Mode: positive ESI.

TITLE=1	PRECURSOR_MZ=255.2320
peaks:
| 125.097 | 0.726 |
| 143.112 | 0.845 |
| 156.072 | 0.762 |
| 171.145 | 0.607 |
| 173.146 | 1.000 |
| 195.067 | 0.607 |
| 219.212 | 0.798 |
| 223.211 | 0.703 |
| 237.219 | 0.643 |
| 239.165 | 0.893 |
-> Neutral losses: 2 H2O to 219.212. Best ion formula, uncertain: C16H31O2+. Some main peaks are unassigned, so the spectrum may be mixed. Retention 5.4 min.

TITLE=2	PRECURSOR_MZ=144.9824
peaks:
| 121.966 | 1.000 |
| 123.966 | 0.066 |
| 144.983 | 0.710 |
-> Best ion formula, uncertain: C5H2N2NaS+. A better scan would help confirm this. Some main peaks are unassigned, so the spectrum may be mixed. Retention 5.4 min.

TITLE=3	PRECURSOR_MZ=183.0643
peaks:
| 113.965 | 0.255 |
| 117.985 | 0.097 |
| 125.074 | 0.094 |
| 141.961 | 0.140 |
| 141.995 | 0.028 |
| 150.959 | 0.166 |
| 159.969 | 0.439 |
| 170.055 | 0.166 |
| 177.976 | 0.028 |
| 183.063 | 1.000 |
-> Composition C9H11O4+; not identified further. A better scan would help confirm this. Retention 2.8 min.

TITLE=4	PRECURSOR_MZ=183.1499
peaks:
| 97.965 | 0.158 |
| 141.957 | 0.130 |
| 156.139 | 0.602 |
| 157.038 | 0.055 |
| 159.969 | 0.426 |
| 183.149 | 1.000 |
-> Neutral losses: HCN to 156.139. Ion C10H19N2O+, likely [M+H]+ of C10H18N2O; structure open. Retention 3.2 min.

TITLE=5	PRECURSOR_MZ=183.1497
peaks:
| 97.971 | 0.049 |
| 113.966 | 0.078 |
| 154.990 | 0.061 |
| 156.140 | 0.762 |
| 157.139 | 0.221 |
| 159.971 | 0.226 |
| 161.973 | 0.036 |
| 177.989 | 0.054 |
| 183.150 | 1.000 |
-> Neutral losses: HCN to 156.140. Composition C10H19N2O+; not identified further. A better scan would help confirm this. Retention 3.3 min.

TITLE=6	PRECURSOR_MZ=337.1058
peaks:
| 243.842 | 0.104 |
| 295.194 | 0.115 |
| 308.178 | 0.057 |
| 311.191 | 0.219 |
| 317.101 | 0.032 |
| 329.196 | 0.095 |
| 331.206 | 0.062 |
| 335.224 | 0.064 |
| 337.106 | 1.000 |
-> Best ion formula, uncertain: C18H18NaO5+. Another ion of the same compound would help confirm this. Retention 3.4 min.

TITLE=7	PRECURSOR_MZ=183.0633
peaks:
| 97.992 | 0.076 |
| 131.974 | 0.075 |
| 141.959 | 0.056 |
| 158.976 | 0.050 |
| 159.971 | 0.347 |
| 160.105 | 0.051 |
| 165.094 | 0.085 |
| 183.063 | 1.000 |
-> Likely inorganic or metal-containing ion. Retention 2.8 min.

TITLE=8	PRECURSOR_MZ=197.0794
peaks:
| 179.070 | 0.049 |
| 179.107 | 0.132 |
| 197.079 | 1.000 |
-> Neutral losses: H2O to 179.070. Best ion formula, uncertain: C8H14NaO4+. A better scan would help confirm this. Retention 3.3 min.

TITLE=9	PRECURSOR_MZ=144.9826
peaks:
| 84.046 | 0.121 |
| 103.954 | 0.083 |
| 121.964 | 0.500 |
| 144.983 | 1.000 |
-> Composition C5H2N2NaS+; not identified further. Retention 5.3 min.

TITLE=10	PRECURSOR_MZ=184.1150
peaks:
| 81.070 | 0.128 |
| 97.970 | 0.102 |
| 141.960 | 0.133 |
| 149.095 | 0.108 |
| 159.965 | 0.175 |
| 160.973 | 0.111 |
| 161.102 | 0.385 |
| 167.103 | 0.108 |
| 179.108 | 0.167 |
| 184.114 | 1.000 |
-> No confident formula. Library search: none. Retention 3.4 min.

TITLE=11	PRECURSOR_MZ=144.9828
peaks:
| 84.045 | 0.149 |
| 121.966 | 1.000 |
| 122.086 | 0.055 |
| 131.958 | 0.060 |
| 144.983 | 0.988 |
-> Best ion formula, uncertain: C5H2N2NaS+. A better scan would help confirm this. Some main peaks are unassigned, so the spectrum may be mixed. Retention 5.0 min.

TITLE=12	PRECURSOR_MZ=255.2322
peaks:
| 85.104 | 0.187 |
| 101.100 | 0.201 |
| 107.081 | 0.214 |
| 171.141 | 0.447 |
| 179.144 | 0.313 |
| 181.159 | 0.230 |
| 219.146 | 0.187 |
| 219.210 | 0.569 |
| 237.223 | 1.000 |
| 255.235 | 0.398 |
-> Neutral losses: H2O to 237.223, 2 H2O to 219.210. Ion C16H31O2+, likely [M+H]+ of C16H30O2; structure open. Some main peaks are unassigned, so the spectrum may be mixed. Retention 4.2 min.

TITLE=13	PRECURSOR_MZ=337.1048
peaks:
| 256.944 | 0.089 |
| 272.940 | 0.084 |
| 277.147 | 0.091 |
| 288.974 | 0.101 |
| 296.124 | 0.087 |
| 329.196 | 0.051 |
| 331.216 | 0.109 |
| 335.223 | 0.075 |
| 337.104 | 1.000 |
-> Best ion formula, uncertain: C18H18NaO5+. Another ion of the same compound would help confirm this. Retention 3.2 min.

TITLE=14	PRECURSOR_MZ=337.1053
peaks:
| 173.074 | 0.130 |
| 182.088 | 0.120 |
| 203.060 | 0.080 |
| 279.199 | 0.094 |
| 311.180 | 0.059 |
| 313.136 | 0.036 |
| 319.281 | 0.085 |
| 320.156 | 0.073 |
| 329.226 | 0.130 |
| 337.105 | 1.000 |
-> Best ion formula, uncertain: C18H18NaO5+. Another ion of the same compound would help confirm this. Retention 4.0 min.

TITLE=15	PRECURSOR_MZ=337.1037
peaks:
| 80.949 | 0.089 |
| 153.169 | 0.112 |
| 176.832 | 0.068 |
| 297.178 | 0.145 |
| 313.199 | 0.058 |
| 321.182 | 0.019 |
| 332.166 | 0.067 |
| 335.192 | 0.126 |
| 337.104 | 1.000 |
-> Best ion formula, uncertain: C18H18NaO5+. Another ion of the same compound would help confirm this. Retention 4.3 min.

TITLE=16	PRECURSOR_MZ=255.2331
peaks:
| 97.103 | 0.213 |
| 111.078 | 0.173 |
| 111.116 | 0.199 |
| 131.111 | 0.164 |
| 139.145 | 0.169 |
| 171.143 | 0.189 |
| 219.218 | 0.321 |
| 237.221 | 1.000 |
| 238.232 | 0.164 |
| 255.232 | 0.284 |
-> Ion C16H31O2+, likely [M+H]+ of C16H30O2; structure open. Retention 3.0 min.

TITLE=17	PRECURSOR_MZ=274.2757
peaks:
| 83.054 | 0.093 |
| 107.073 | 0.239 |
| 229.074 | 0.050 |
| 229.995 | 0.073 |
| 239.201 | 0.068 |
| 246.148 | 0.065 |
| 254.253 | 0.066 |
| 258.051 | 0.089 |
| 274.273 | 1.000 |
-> Best ion formula, uncertain: C16H36NO2+. A better scan would help confirm this. Retention 4.7 min.

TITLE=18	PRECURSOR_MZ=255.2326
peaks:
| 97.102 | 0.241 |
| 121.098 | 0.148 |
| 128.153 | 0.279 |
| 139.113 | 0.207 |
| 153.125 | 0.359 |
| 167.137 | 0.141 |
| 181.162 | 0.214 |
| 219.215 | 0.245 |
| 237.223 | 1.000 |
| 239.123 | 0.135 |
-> Neutral losses: H2O to 237.223. Tentatively the lipid FA 16:1 (C16H30O2, [M+H]+). Retention 3.0 min.

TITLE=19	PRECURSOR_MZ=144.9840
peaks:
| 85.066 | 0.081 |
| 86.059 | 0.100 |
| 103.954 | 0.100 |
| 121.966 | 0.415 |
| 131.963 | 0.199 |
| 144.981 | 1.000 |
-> Best ion formula, uncertain: C5H2N2NaS+. A better scan would help confirm this. Retention 5.0 min.

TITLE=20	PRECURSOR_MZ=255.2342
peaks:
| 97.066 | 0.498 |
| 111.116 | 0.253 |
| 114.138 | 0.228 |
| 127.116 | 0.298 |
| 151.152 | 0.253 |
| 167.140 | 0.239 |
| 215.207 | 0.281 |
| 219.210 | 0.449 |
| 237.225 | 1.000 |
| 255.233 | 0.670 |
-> Neutral losses: H2O to 237.225. No confident formula. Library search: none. Retention 4.4 min.

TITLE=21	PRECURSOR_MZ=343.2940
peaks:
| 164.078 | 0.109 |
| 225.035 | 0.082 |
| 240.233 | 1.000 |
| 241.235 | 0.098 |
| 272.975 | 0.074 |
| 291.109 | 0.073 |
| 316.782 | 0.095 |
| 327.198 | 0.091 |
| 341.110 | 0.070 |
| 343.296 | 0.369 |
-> Composition C19H39N2O3+; not identified further. A better scan would help confirm this. Retention 4.6 min.

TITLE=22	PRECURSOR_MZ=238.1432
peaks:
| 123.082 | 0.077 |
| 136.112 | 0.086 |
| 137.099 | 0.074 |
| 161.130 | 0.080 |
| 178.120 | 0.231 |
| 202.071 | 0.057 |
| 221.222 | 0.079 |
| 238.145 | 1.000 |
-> Best ion formula, uncertain: C13H20NO3+. A better scan would help confirm this. Retention 4.5 min.

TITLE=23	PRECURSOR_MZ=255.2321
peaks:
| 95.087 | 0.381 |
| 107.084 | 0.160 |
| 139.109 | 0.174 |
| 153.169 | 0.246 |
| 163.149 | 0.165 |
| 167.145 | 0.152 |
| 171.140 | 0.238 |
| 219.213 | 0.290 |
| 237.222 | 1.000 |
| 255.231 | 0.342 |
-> Neutral losses: H2O to 237.222. Ion C16H31O2+, likely [M+H]+ of C16H30O2; structure open. Retention 3.2 min.

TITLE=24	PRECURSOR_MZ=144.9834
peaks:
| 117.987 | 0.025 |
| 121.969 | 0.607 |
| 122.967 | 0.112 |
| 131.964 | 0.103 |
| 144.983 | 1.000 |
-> Best ion formula, uncertain: C5H2N2NaS+. A better scan would help confirm this. Retention 5.0 min.

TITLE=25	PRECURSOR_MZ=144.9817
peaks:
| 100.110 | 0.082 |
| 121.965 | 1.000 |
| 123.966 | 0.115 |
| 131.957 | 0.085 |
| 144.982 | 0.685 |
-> Likely inorganic or metal-containing ion. Retention 5.4 min.

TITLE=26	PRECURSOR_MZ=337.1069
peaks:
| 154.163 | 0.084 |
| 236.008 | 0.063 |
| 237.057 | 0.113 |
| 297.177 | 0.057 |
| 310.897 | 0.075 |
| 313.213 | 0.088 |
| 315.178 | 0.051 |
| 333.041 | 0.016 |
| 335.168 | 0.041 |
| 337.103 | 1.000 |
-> Best ion formula, uncertain: C18H18NaO5+. Another ion of the same compound would help confirm this. Retention 3.6 min.

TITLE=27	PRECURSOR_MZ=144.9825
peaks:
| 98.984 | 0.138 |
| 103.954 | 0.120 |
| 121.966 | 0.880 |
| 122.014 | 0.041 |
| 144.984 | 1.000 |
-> Composition C5H2N2NaS+; not identified further. Some main peaks are unassigned, so the spectrum may be mixed. Retention 4.9 min.

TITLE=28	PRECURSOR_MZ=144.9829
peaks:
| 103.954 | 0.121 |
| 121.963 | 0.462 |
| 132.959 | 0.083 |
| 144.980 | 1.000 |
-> Probably not a sample metabolite as such: chromium adduct ion, CrC2H7NO3+. Retention 4.4 min.

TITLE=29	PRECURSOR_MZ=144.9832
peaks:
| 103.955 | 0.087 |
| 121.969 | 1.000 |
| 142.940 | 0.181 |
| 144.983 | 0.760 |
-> Best ion formula, uncertain: C5H2N2NaS+. Some main peaks are unassigned, so the spectrum may be mixed. Retention 4.5 min.

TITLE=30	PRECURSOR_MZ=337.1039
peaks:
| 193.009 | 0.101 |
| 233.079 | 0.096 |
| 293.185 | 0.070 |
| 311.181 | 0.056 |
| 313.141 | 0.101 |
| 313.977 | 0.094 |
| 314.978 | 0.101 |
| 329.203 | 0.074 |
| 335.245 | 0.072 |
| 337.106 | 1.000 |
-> Best ion formula, uncertain: C18H18NaO5+. Another ion of the same compound would help confirm this. Retention 3.7 min.

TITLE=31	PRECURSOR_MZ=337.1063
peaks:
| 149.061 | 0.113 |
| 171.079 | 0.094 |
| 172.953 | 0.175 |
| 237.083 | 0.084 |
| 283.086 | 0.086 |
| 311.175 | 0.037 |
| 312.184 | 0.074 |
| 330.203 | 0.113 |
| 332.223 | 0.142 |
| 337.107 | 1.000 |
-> Best ion formula, uncertain: C18H18NaO5+. Another ion of the same compound would help confirm this. Retention 3.6 min.

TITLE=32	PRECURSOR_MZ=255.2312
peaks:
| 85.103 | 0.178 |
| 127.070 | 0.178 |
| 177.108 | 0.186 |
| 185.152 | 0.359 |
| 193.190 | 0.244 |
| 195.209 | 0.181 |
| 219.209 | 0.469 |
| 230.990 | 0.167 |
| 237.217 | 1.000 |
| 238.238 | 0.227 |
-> Neutral losses: 2 H2O to 219.209. Ion C16H31O2+, likely [M+H]+ of C16H30O2; structure open. Retention 4.2 min.

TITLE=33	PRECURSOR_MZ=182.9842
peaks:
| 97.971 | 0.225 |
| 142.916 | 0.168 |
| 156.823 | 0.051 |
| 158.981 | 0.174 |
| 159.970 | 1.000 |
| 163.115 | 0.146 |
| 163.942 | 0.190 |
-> Likely inorganic or metal-containing ion. A better scan would help confirm this. Retention 3.6 min.

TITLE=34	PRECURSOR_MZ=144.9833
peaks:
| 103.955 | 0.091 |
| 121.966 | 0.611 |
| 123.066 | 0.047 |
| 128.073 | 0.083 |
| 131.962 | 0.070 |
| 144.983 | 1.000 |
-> Composition C5H2N2NaS+; not identified further. A better scan would help confirm this. Retention 5.1 min.

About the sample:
Acquired on: maXis
Run type: blank
Title: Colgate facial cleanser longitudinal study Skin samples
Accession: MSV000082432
